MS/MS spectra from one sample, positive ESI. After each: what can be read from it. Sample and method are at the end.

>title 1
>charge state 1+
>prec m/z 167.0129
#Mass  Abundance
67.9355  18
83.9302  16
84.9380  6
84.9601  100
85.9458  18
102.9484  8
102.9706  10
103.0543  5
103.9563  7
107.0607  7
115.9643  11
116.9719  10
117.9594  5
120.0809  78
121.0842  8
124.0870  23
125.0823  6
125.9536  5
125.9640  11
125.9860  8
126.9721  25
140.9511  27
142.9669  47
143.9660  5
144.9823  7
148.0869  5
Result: Likely inorganic or metal-containing ion. Eluted at 5.7 min.

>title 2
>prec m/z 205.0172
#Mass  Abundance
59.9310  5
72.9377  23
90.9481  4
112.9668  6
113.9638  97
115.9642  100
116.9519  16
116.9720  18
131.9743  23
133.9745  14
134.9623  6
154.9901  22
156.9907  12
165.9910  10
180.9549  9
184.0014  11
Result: Likely inorganic or metal-containing ion. Eluted at 5.7 min.

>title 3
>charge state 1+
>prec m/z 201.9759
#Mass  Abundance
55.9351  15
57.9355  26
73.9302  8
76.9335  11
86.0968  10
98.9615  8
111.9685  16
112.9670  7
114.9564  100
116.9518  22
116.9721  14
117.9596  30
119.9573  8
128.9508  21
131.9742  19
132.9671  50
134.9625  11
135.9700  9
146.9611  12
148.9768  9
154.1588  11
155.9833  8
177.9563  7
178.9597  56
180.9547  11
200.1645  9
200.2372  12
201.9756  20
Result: Likely inorganic or metal-containing ion. Eluted at 5.7 min.

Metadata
MS platform: Q Exactive Plus
Preparation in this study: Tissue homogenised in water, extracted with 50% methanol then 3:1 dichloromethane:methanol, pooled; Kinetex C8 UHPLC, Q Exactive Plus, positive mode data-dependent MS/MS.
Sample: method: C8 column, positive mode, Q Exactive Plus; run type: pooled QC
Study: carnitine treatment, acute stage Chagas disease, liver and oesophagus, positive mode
